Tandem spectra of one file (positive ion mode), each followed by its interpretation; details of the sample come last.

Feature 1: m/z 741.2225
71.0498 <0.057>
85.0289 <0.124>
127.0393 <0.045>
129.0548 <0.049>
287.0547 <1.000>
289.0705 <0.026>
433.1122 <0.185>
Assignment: Tentatively CC1OC(Oc2c(-c3ccc(O)cc3)oc3cc(OC4OC(CO)C(O)C(O)C4OC4OC(C)C(O)C(O)C4O)cc(O)c3c2=O)C(O)C(O)C1O or a related isomer (C33H40O19, [M+H]+). Class: Flavonoids. Elutes at 203 s.
Structure candidates for C33H40O19 [M+H]+, most likely first: Kaempferol-3-Glucoside-2''-Rhamnoside-7-Rhamnoside, CC1OC(Oc2cc(O)c3c(=O)c(OC4OC(CO)C(O)C(O)C4OC4OC(C)C(O)C(O)C4O)c(-c4ccc(O)cc4)oc3c2)C(O)C(O)C1O 0.16; CC1OC(Oc2cc(O)c3c(=O)c(OC4OC(C)C(O)C(O)C4OC4OC(CO)C(O)C(O)C4O)c(-c4ccc(O)cc4)oc3c2)C(O)C(O)C1O 0.10; CC1OC(Oc2c(-c3ccc(O)cc3)oc3cc(OC4OC(CO)C(O)C(O)C4OC4OC(C)C(O)C(O)C4O)cc(O)c3c2=O)C(O)C(O)C1O 0.09; CC1OC(Oc2cc(O)c3c(=O)c(OC4OC(C)C(OC5OC(CO)C(O)C(O)C5O)C(O)C4O)c(-c4ccc(O)cc4)oc3c2)C(O)C(O)C1O 0.08; something else 0.57
Assigned peaks: 71.0498 C4H7O+; 85.0289 C4H5O2+; 127.0393 C6H7O3+; 129.0548 C6H9O3+; 287.0547 C15H11O6+

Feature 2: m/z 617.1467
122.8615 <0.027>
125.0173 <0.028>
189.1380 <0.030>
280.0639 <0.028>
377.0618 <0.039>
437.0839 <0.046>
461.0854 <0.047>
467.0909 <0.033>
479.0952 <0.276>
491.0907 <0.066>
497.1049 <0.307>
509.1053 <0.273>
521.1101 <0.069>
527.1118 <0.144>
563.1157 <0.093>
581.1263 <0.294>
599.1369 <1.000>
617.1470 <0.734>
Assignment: Likely Vicenin 2, O=c1cc(-c2ccc(O)cc2)oc2c(C3OC(CO)C(O)C(O)C3O)c(O)c(C3OC(CO)C(O)C(O)C3O)c(O)c12 (C27H30O15, [M+Na]+). Class: Flavonoids. Elutes at 200 s.
Structure candidates for C27H30O15 [M+Na]+, most likely first: Vicenin 2, O=c1cc(-c2ccc(O)cc2)oc2c(C3OC(CO)C(O)C(O)C3O)c(O)c(C3OC(CO)C(O)C(O)C3O)c(O)c12 0.83; O=c1c(-c2ccc(O)cc2)coc2c(C3OC(CO)C(O)C(O)C3O)c(O)c(C3OC(CO)C(O)C(O)C3O)c(O)c12 0.04; something else 0.13
Assigned peaks: 437.0839 C21H18NaO9+; 479.0952 C23H20NaO10+; 497.1049 C23H22NaO11+; 509.1053 C24H22NaO11+; 521.1101 C27H21O11+ loss of H9NaO4; 599.1369 C27H28NaO14+ loss of H2O; 617.1470 C27H30NaO15+ (precursor)

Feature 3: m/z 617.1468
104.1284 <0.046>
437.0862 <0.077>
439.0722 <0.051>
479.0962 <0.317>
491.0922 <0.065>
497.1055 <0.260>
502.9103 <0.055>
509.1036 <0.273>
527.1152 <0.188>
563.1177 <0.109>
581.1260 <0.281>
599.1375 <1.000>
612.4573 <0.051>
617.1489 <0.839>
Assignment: Likely Vicenin 2, O=c1cc(-c2ccc(O)cc2)oc2c(C3OC(CO)C(O)C(O)C3O)c(O)c(C3OC(CO)C(O)C(O)C3O)c(O)c12 (C27H30O15, [M+Na]+). Class: Flavonoids. Elutes at 195 s.
Structure candidates for C27H30O15 [M+Na]+, most likely first: Vicenin 2, O=c1cc(-c2ccc(O)cc2)oc2c(C3OC(CO)C(O)C(O)C3O)c(O)c(C3OC(CO)C(O)C(O)C3O)c(O)c12 0.82; O=c1c(-c2ccc(O)cc2)coc2c(C3OC(CO)C(O)C(O)C3O)c(O)c(C3OC(CO)C(O)C(O)C3O)c(O)c12 0.04; something else 0.14
Assigned peaks: 437.0862 C21H18NaO9+; 479.0962 C23H20NaO10+; 497.1055 C23H22NaO11+; 527.1152 C24H24NaO12+ loss of C3H6O3; 599.1375 C27H28NaO14+ loss of H2O; 617.1489 C27H30NaO15+ (precursor)

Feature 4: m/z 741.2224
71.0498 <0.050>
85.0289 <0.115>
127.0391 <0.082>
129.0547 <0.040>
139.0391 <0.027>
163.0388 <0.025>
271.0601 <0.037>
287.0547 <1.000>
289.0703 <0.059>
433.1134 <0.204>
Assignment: Tentatively CC1OC(Oc2c(-c3ccc(O)cc3)oc3cc(OC4OC(CO)C(O)C(O)C4OC4OC(C)C(O)C(O)C4O)cc(O)c3c2=O)C(O)C(O)C1O or a related isomer (C33H40O19, [M+H]+). Class: Flavonoids. Elutes at 203 s.
Structure candidates for C33H40O19 [M+H]+, most likely first: Kaempferol-3-Glucoside-2''-Rhamnoside-7-Rhamnoside, CC1OC(Oc2cc(O)c3c(=O)c(OC4OC(CO)C(O)C(O)C4OC4OC(C)C(O)C(O)C4O)c(-c4ccc(O)cc4)oc3c2)C(O)C(O)C1O 0.16; CC1OC(Oc2cc(O)c3c(=O)c(OC4OC(C)C(O)C(O)C4OC4OC(CO)C(O)C(O)C4O)c(-c4ccc(O)cc4)oc3c2)C(O)C(O)C1O 0.10; CC1OC(Oc2c(-c3ccc(O)cc3)oc3cc(OC4OC(CO)C(O)C(O)C4OC4OC(C)C(O)C(O)C4O)cc(O)c3c2=O)C(O)C(O)C1O 0.09; CC1OC(Oc2cc(O)c3c(=O)c(OC4OC(C)C(OC5OC(CO)C(O)C(O)C5O)C(O)C4O)c(-c4ccc(O)cc4)oc3c2)C(O)C(O)C1O 0.08; something else 0.57
Assigned peaks: 71.0498 C4H7O+; 85.0289 C4H5O2+; 127.0391 C6H7O3+; 287.0547 C15H11O6+; 289.0703 C15H13O6+; 433.1134 C21H21O10+

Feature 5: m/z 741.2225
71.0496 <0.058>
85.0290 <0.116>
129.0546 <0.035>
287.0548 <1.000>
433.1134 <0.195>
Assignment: Tentatively CC1OC(Oc2c(-c3ccc(O)cc3)oc3cc(OC4OC(CO)C(O)C(O)C4OC4OC(C)C(O)C(O)C4O)cc(O)c3c2=O)C(O)C(O)C1O or a related isomer (C33H40O19, [M+H]+). Class: Flavonoids. Elutes at 197 s.
Structure candidates for C33H40O19 [M+H]+, most likely first: Kaempferol-3-Glucoside-2''-Rhamnoside-7-Rhamnoside, CC1OC(Oc2cc(O)c3c(=O)c(OC4OC(CO)C(O)C(O)C4OC4OC(C)C(O)C(O)C4O)c(-c4ccc(O)cc4)oc3c2)C(O)C(O)C1O 0.16; CC1OC(Oc2cc(O)c3c(=O)c(OC4OC(C)C(O)C(O)C4OC4OC(CO)C(O)C(O)C4O)c(-c4ccc(O)cc4)oc3c2)C(O)C(O)C1O 0.10; CC1OC(Oc2c(-c3ccc(O)cc3)oc3cc(OC4OC(CO)C(O)C(O)C4OC4OC(C)C(O)C(O)C4O)cc(O)c3c2=O)C(O)C(O)C1O 0.09; CC1OC(Oc2cc(O)c3c(=O)c(OC4OC(C)C(OC5OC(CO)C(O)C(O)C5O)C(O)C4O)c(-c4ccc(O)cc4)oc3c2)C(O)C(O)C1O 0.08; something else 0.57
Assigned peaks: 71.0496 C4H7O+; 85.0290 C4H5O2+; 287.0548 C15H11O6+; 433.1134 C21H21O10+

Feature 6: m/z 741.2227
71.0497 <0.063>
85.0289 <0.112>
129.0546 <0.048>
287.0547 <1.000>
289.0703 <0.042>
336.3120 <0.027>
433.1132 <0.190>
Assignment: Tentatively CC1OC(Oc2c(-c3ccc(O)cc3)oc3cc(OC4OC(CO)C(O)C(O)C4OC4OC(C)C(O)C(O)C4O)cc(O)c3c2=O)C(O)C(O)C1O or a related isomer (C33H40O19, [M+H]+). Class: Flavonoids. Elutes at 196 s.
Structure candidates for C33H40O19 [M+H]+, most likely first: Kaempferol-3-Glucoside-2''-Rhamnoside-7-Rhamnoside, CC1OC(Oc2cc(O)c3c(=O)c(OC4OC(CO)C(O)C(O)C4OC4OC(C)C(O)C(O)C4O)c(-c4ccc(O)cc4)oc3c2)C(O)C(O)C1O 0.16; CC1OC(Oc2cc(O)c3c(=O)c(OC4OC(C)C(O)C(O)C4OC4OC(CO)C(O)C(O)C4O)c(-c4ccc(O)cc4)oc3c2)C(O)C(O)C1O 0.10; CC1OC(Oc2c(-c3ccc(O)cc3)oc3cc(OC4OC(CO)C(O)C(O)C4OC4OC(C)C(O)C(O)C4O)cc(O)c3c2=O)C(O)C(O)C1O 0.09; CC1OC(Oc2cc(O)c3c(=O)c(OC4OC(C)C(OC5OC(CO)C(O)C(O)C5O)C(O)C4O)c(-c4ccc(O)cc4)oc3c2)C(O)C(O)C1O 0.08; something else 0.57
Assigned peaks: 71.0497 C4H7O+; 85.0289 C4H5O2+; 129.0546 C6H9O3+; 287.0547 C15H11O6+; 289.0703 C15H13O6+; 433.1132 C21H21O10+

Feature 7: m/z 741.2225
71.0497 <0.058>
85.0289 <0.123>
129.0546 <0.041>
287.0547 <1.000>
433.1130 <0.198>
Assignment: Tentatively CC1OC(Oc2c(-c3ccc(O)cc3)oc3cc(OC4OC(CO)C(O)C(O)C4OC4OC(C)C(O)C(O)C4O)cc(O)c3c2=O)C(O)C(O)C1O or a related isomer (C33H40O19, [M+H]+). Class: Flavonoids. Elutes at 199 s.
Structure candidates for C33H40O19 [M+H]+, most likely first: Kaempferol-3-Glucoside-2''-Rhamnoside-7-Rhamnoside, CC1OC(Oc2cc(O)c3c(=O)c(OC4OC(CO)C(O)C(O)C4OC4OC(C)C(O)C(O)C4O)c(-c4ccc(O)cc4)oc3c2)C(O)C(O)C1O 0.16; CC1OC(Oc2cc(O)c3c(=O)c(OC4OC(C)C(O)C(O)C4OC4OC(CO)C(O)C(O)C4O)c(-c4ccc(O)cc4)oc3c2)C(O)C(O)C1O 0.10; CC1OC(Oc2c(-c3ccc(O)cc3)oc3cc(OC4OC(CO)C(O)C(O)C4OC4OC(C)C(O)C(O)C4O)cc(O)c3c2=O)C(O)C(O)C1O 0.09; CC1OC(Oc2cc(O)c3c(=O)c(OC4OC(C)C(OC5OC(CO)C(O)C(O)C5O)C(O)C4O)c(-c4ccc(O)cc4)oc3c2)C(O)C(O)C1O 0.08; something else 0.57
Assigned peaks: 71.0497 C4H7O+; 85.0289 C4H5O2+; 129.0546 C6H9O3+; 287.0547 C15H11O6+; 433.1130 C21H21O10+

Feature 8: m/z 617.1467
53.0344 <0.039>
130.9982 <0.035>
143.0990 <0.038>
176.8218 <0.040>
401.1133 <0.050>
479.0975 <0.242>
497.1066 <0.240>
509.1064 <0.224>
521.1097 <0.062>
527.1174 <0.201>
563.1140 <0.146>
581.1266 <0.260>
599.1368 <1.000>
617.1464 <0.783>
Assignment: Likely Vicenin 2, O=c1cc(-c2ccc(O)cc2)oc2c(C3OC(CO)C(O)C(O)C3O)c(O)c(C3OC(CO)C(O)C(O)C3O)c(O)c12 (C27H30O15, [M+Na]+). Class: Flavonoids. Elutes at 196 s.
Structure candidates for C27H30O15 [M+Na]+, most likely first: Vicenin 2, O=c1cc(-c2ccc(O)cc2)oc2c(C3OC(CO)C(O)C(O)C3O)c(O)c(C3OC(CO)C(O)C(O)C3O)c(O)c12 0.82; O=c1c(-c2ccc(O)cc2)coc2c(C3OC(CO)C(O)C(O)C3O)c(O)c(C3OC(CO)C(O)C(O)C3O)c(O)c12 0.04; something else 0.14
Assigned peaks: 497.1066 C23H22NaO11+; 509.1064 C24H22NaO11+; 521.1097 C27H21O11+ loss of H9NaO4; 527.1174 C24H24NaO12+ loss of C3H6O3; 599.1368 C27H28NaO14+ loss of H2O; 617.1464 C27H30NaO15+ (precursor)

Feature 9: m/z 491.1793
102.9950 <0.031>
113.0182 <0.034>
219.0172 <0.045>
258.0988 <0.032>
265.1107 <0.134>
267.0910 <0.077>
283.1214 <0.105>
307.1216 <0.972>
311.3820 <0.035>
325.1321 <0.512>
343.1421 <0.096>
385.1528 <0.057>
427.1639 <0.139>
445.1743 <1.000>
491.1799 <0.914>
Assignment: Mass differences fit CH2O2 to 445.1743, CH2O2 + H2O to 427.1639. Formula candidates: C25H28N2NaO7+, score 0.44; C22H32KN2O8+, score 0.15. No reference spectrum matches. Elutes at 203 s.

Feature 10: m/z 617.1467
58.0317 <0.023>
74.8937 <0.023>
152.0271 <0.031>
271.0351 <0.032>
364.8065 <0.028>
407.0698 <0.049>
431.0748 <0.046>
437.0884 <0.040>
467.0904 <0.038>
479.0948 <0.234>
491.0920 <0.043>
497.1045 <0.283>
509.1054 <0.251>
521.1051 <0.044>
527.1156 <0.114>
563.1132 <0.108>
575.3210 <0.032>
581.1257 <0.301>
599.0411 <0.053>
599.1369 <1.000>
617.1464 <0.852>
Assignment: Likely Vicenin 2, O=c1cc(-c2ccc(O)cc2)oc2c(C3OC(CO)C(O)C(O)C3O)c(O)c(C3OC(CO)C(O)C(O)C3O)c(O)c12 (C27H30O15, [M+Na]+). Class: Flavonoids. Elutes at 202 s.
Structure candidates for C27H30O15 [M+Na]+, most likely first: Vicenin 2, O=c1cc(-c2ccc(O)cc2)oc2c(C3OC(CO)C(O)C(O)C3O)c(O)c(C3OC(CO)C(O)C(O)C3O)c(O)c12 0.83; O=c1c(-c2ccc(O)cc2)coc2c(C3OC(CO)C(O)C(O)C3O)c(O)c(C3OC(CO)C(O)C(O)C3O)c(O)c12 0.04; something else 0.13
Assigned peaks: 479.0948 C23H20NaO10+; 509.1054 C24H22NaO11+; 527.1156 C24H24NaO12+ loss of C3H6O3; 599.1369 C27H28NaO14+ loss of H2O; 617.1464 C27H30NaO15+ (precursor)

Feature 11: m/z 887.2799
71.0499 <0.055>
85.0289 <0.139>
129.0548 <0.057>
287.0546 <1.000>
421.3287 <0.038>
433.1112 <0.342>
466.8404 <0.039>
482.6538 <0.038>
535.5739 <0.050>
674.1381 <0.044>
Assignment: Tentatively Astrasikokioside I, CC1OC(OCC2OC(Oc3c(-c4ccc(O)cc4)oc4cc(OC5OC(C)C(O)C(O)C5O)cc(O)c4c3=O)C(OC3OC(C)C(O)C(O)C3O)C(O)C2O)C(O)C(O)C1O or a related isomer (C39H50O23, [M+H]+). Class: Flavonoids. Elutes at 204 s.
Structure candidates for C39H50O23 [M+H]+, most likely first: Astrasikokioside I, CC1OC(OCC2OC(Oc3c(-c4ccc(O)cc4)oc4cc(OC5OC(C)C(O)C(O)C5O)cc(O)c4c3=O)C(OC3OC(C)C(O)C(O)C3O)C(O)C2O)C(O)C(O)C1O 0.27; Kaempferol 3-isorhamninoside-7-rhamnoside, CC1OC(Oc2cc(O)c3c(=O)c(OC4OC(COC5OC(C)C(OC6OC(C)C(O)C(O)C6O)C(O)C5O)C(O)C(O)C4O)c(-c4ccc(O)cc4)oc3c2)C(O)C(O)C1O 0.07; CC1OC(Oc2cc(O)c3c(=O)c(OC4OC(COC5OC(C)C(O)C(O)C5OC5OC(C)C(O)C(O)C5O)C(O)C(O)C4O)c(-c4ccc(O)cc4)oc3c2)C(O)C(O)C1O 0.04; something else 0.62
Assigned peaks: 71.0499 C4H7O+; 85.0289 C4H5O2+; 129.0548 C6H9O3+; 287.0546 C15H11O6+

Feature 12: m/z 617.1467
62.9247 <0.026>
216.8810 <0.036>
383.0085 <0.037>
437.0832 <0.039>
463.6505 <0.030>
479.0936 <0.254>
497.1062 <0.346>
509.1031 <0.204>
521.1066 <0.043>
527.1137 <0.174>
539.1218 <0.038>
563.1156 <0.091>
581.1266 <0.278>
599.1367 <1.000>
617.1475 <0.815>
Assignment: Likely Vicenin 2, O=c1cc(-c2ccc(O)cc2)oc2c(C3OC(CO)C(O)C(O)C3O)c(O)c(C3OC(CO)C(O)C(O)C3O)c(O)c12 (C27H30O15, [M+Na]+). Class: Flavonoids. Elutes at 201 s.
Structure candidates for C27H30O15 [M+Na]+, most likely first: Vicenin 2, O=c1cc(-c2ccc(O)cc2)oc2c(C3OC(CO)C(O)C(O)C3O)c(O)c(C3OC(CO)C(O)C(O)C3O)c(O)c12 0.83; O=c1c(-c2ccc(O)cc2)coc2c(C3OC(CO)C(O)C(O)C3O)c(O)c(C3OC(CO)C(O)C(O)C3O)c(O)c12 0.04; something else 0.13
Assigned peaks: 497.1062 C23H22NaO11+; 599.1367 C27H28NaO14+ loss of H2O; 617.1475 C27H30NaO15+ (precursor)

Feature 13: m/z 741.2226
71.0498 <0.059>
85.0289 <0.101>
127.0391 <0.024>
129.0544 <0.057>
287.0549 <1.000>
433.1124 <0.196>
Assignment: Tentatively CC1OC(Oc2c(-c3ccc(O)cc3)oc3cc(OC4OC(CO)C(O)C(O)C4OC4OC(C)C(O)C(O)C4O)cc(O)c3c2=O)C(O)C(O)C1O or a related isomer (C33H40O19, [M+H]+). Class: Flavonoids. Elutes at 201 s.
Structure candidates for C33H40O19 [M+H]+, most likely first: Kaempferol-3-Glucoside-2''-Rhamnoside-7-Rhamnoside, CC1OC(Oc2cc(O)c3c(=O)c(OC4OC(CO)C(O)C(O)C4OC4OC(C)C(O)C(O)C4O)c(-c4ccc(O)cc4)oc3c2)C(O)C(O)C1O 0.16; CC1OC(Oc2cc(O)c3c(=O)c(OC4OC(C)C(O)C(O)C4OC4OC(CO)C(O)C(O)C4O)c(-c4ccc(O)cc4)oc3c2)C(O)C(O)C1O 0.10; CC1OC(Oc2c(-c3ccc(O)cc3)oc3cc(OC4OC(CO)C(O)C(O)C4OC4OC(C)C(O)C(O)C4O)cc(O)c3c2=O)C(O)C(O)C1O 0.09; CC1OC(Oc2cc(O)c3c(=O)c(OC4OC(C)C(OC5OC(CO)C(O)C(O)C5O)C(O)C4O)c(-c4ccc(O)cc4)oc3c2)C(O)C(O)C1O 0.08; something else 0.57
Assigned peaks: 71.0498 C4H7O+; 85.0289 C4H5O2+; 129.0544 C6H9O3+; 287.0549 C15H11O6+; 433.1124 C21H21O10+

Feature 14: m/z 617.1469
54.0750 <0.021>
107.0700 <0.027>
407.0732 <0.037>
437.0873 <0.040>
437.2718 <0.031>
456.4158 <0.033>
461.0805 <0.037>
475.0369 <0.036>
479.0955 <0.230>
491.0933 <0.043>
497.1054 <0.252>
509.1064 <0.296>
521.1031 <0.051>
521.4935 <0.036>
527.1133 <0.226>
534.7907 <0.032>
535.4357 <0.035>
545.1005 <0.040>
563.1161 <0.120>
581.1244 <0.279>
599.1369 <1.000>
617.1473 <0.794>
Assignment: Likely Vicenin 2, O=c1cc(-c2ccc(O)cc2)oc2c(C3OC(CO)C(O)C(O)C3O)c(O)c(C3OC(CO)C(O)C(O)C3O)c(O)c12 (C27H30O15, [M+Na]+). Class: Flavonoids. Elutes at 200 s.
Structure candidates for C27H30O15 [M+Na]+, most likely first: Vicenin 2, O=c1cc(-c2ccc(O)cc2)oc2c(C3OC(CO)C(O)C(O)C3O)c(O)c(C3OC(CO)C(O)C(O)C3O)c(O)c12 0.83; O=c1c(-c2ccc(O)cc2)coc2c(C3OC(CO)C(O)C(O)C3O)c(O)c(C3OC(CO)C(O)C(O)C3O)c(O)c12 0.04; something else 0.13
Assigned peaks: 479.0955 C23H20NaO10+; 497.1054 C23H22NaO11+; 509.1064 C24H22NaO11+; 599.1369 C27H28NaO14+ loss of H2O; 617.1473 C27H30NaO15+ (precursor)

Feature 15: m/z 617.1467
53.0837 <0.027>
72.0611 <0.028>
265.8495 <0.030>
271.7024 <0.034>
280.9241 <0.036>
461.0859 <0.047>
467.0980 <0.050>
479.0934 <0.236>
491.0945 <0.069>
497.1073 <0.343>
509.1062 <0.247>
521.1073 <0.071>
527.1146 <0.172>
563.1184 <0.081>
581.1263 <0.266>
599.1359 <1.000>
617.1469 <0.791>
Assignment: The ion is C27H30NaO15+. Elutes at 197 s.

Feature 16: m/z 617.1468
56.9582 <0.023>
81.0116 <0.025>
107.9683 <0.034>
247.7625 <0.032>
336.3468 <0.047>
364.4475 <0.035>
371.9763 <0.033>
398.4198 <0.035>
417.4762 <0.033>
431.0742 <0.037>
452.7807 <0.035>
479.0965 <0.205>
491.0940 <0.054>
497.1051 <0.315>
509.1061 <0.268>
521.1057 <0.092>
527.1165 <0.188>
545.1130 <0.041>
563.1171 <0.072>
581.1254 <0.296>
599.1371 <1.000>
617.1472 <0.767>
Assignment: Likely Vicenin 2, O=c1cc(-c2ccc(O)cc2)oc2c(C3OC(CO)C(O)C(O)C3O)c(O)c(C3OC(CO)C(O)C(O)C3O)c(O)c12 (C27H30O15, [M+Na]+). Class: Flavonoids. Elutes at 203 s.
Structure candidates for C27H30O15 [M+Na]+, most likely first: Vicenin 2, O=c1cc(-c2ccc(O)cc2)oc2c(C3OC(CO)C(O)C(O)C3O)c(O)c(C3OC(CO)C(O)C(O)C3O)c(O)c12 0.82; O=c1c(-c2ccc(O)cc2)coc2c(C3OC(CO)C(O)C(O)C3O)c(O)c(C3OC(CO)C(O)C(O)C3O)c(O)c12 0.04; something else 0.14
Assigned peaks: 497.1051 C23H22NaO11+; 509.1061 C24H22NaO11+; 527.1165 C24H24NaO12+ loss of C3H6O3; 599.1371 C27H28NaO14+ loss of H2O; 617.1472 C27H30NaO15+ (precursor)

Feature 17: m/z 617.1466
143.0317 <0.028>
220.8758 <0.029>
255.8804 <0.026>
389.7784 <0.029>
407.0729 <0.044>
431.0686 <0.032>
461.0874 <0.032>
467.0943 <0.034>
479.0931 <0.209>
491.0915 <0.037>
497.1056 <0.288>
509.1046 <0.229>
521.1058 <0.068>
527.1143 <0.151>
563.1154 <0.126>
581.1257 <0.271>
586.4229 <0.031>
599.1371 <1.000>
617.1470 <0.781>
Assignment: Likely Vicenin 2, O=c1cc(-c2ccc(O)cc2)oc2c(C3OC(CO)C(O)C(O)C3O)c(O)c(C3OC(CO)C(O)C(O)C3O)c(O)c12 (C27H30O15, [M+Na]+). Class: Flavonoids. Elutes at 199 s.
Structure candidates for C27H30O15 [M+Na]+, most likely first: Vicenin 2, O=c1cc(-c2ccc(O)cc2)oc2c(C3OC(CO)C(O)C(O)C3O)c(O)c(C3OC(CO)C(O)C(O)C3O)c(O)c12 0.83; O=c1c(-c2ccc(O)cc2)coc2c(C3OC(CO)C(O)C(O)C3O)c(O)c(C3OC(CO)C(O)C(O)C3O)c(O)c12 0.04; something else 0.13
Assigned peaks: 497.1056 C23H22NaO11+; 509.1046 C24H22NaO11+; 599.1371 C27H28NaO14+ loss of H2O; 617.1470 C27H30NaO15+ (precursor)

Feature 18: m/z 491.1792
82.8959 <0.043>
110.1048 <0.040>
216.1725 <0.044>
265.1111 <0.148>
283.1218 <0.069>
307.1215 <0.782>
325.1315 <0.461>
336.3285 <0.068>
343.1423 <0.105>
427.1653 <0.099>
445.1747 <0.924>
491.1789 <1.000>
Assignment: Mass differences fit CH2O2 to 445.1747, CH2O2 + H2O to 427.1653. Formula candidates: C25H28N2NaO7+, score 0.25. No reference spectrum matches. Elutes at 202 s.

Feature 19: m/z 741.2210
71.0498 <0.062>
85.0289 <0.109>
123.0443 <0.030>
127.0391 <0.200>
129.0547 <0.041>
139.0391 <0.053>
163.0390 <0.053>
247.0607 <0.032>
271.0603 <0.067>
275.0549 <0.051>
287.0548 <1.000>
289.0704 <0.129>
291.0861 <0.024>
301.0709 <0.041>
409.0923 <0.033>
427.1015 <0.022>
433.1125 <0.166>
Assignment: Tentatively CC1OC(Oc2c(-c3ccc(O)cc3)oc3cc(OC4OC(CO)C(O)C(O)C4OC4OC(C)C(O)C(O)C4O)cc(O)c3c2=O)C(O)C(O)C1O or a related isomer (C33H40O19, [M+H]+). A better scan would help confirm this. Elutes at 205 s.
Structure candidates for C33H40O19 [M+H]+, most likely first: Kaempferol-3-Glucoside-2''-Rhamnoside-7-Rhamnoside, CC1OC(Oc2cc(O)c3c(=O)c(OC4OC(CO)C(O)C(O)C4OC4OC(C)C(O)C(O)C4O)c(-c4ccc(O)cc4)oc3c2)C(O)C(O)C1O 0.13; CC1OC(Oc2cc(O)c3c(=O)c(OC4OC(C)C(O)C(O)C4OC4OC(CO)C(O)C(O)C4O)c(-c4ccc(O)cc4)oc3c2)C(O)C(O)C1O 0.08; CC1OC(Oc2c(-c3ccc(O)cc3)oc3cc(OC4OC(CO)C(O)C(O)C4OC4OC(C)C(O)C(O)C4O)cc(O)c3c2=O)C(O)C(O)C1O 0.07; CC1OC(Oc2cc(O)c3c(=O)c(OC4OC(C)C(OC5OC(CO)C(O)C(O)C5O)C(O)C4O)c(-c4ccc(O)cc4)oc3c2)C(O)C(O)C1O 0.06; something else 0.66
Assigned peaks: 71.0498 C4H7O+; 85.0289 C4H5O2+; 127.0391 C6H7O3+; 129.0547 C6H9O3+; 139.0391 C7H7O3+; 163.0390 C9H7O3+; 271.0603 C15H11O5+; 275.0549 C14H11O6+; 287.0548 C15H11O6+; 289.0704 C15H13O6+; 301.0709 C16H13O6+; 433.1125 C21H21O10+

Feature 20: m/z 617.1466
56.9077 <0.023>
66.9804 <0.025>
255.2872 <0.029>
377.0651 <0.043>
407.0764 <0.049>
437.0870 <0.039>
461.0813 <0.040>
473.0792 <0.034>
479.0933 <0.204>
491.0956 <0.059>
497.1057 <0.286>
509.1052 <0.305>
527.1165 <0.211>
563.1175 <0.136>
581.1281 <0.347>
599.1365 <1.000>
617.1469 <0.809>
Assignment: Likely Vicenin 2, O=c1cc(-c2ccc(O)cc2)oc2c(C3OC(CO)C(O)C(O)C3O)c(O)c(C3OC(CO)C(O)C(O)C3O)c(O)c12 (C27H30O15, [M+Na]+). Class: Flavonoids. Elutes at 204 s.
Structure candidates for C27H30O15 [M+Na]+, most likely first: Vicenin 2, O=c1cc(-c2ccc(O)cc2)oc2c(C3OC(CO)C(O)C(O)C3O)c(O)c(C3OC(CO)C(O)C(O)C3O)c(O)c12 0.83; O=c1c(-c2ccc(O)cc2)coc2c(C3OC(CO)C(O)C(O)C3O)c(O)c(C3OC(CO)C(O)C(O)C3O)c(O)c12 0.04; something else 0.13
Assigned peaks: 377.0651 C19H14NaO7+; 497.1057 C23H22NaO11+; 509.1052 C24H22NaO11+; 527.1165 C24H24NaO12+ loss of C3H6O3; 599.1365 C27H28NaO14+ loss of H2O; 617.1469 C27H30NaO15+ (precursor)

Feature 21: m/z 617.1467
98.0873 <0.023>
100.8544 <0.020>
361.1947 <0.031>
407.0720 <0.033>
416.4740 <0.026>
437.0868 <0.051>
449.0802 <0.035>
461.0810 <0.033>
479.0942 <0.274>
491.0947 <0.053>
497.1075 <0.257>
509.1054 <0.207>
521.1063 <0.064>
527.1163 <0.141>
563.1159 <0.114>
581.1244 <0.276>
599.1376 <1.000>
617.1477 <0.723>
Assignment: Likely Vicenin 2, O=c1cc(-c2ccc(O)cc2)oc2c(C3OC(CO)C(O)C(O)C3O)c(O)c(C3OC(CO)C(O)C(O)C3O)c(O)c12 (C27H30O15, [M+Na]+). Class: Flavonoids. Elutes at 198 s.
Structure candidates for C27H30O15 [M+Na]+, most likely first: Vicenin 2, O=c1cc(-c2ccc(O)cc2)oc2c(C3OC(CO)C(O)C(O)C3O)c(O)c(C3OC(CO)C(O)C(O)C3O)c(O)c12 0.83; O=c1c(-c2ccc(O)cc2)coc2c(C3OC(CO)C(O)C(O)C3O)c(O)c(C3OC(CO)C(O)C(O)C3O)c(O)c12 0.04; something else 0.13
Assigned peaks: 437.0868 C21H18NaO9+; 479.0942 C23H20NaO10+; 509.1054 C24H22NaO11+; 527.1163 C24H24NaO12+ loss of C3H6O3; 599.1376 C27H28NaO14+ loss of H2O; 617.1477 C27H30NaO15+ (precursor)

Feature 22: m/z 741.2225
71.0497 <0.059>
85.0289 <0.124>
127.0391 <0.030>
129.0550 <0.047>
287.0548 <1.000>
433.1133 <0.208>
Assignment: Tentatively CC1OC(Oc2c(-c3ccc(O)cc3)oc3cc(OC4OC(CO)C(O)C(O)C4OC4OC(C)C(O)C(O)C4O)cc(O)c3c2=O)C(O)C(O)C1O or a related isomer (C33H40O19, [M+H]+). Class: Flavonoids. Elutes at 202 s.
Structure candidates for C33H40O19 [M+H]+, most likely first: Kaempferol-3-Glucoside-2''-Rhamnoside-7-Rhamnoside, CC1OC(Oc2cc(O)c3c(=O)c(OC4OC(CO)C(O)C(O)C4OC4OC(C)C(O)C(O)C4O)c(-c4ccc(O)cc4)oc3c2)C(O)C(O)C1O 0.16; CC1OC(Oc2cc(O)c3c(=O)c(OC4OC(C)C(O)C(O)C4OC4OC(CO)C(O)C(O)C4O)c(-c4ccc(O)cc4)oc3c2)C(O)C(O)C1O 0.10; CC1OC(Oc2c(-c3ccc(O)cc3)oc3cc(OC4OC(CO)C(O)C(O)C4OC4OC(C)C(O)C(O)C4O)cc(O)c3c2=O)C(O)C(O)C1O 0.09; CC1OC(Oc2cc(O)c3c(=O)c(OC4OC(C)C(OC5OC(CO)C(O)C(O)C5O)C(O)C4O)c(-c4ccc(O)cc4)oc3c2)C(O)C(O)C1O 0.08; something else 0.57
Assigned peaks: 71.0497 C4H7O+; 85.0289 C4H5O2+; 129.0550 C6H9O3+; 287.0548 C15H11O6+; 433.1133 C21H21O10+

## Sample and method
Organism: Amorpha fruticosa
Instrument: Orbitrap Fusion
Sample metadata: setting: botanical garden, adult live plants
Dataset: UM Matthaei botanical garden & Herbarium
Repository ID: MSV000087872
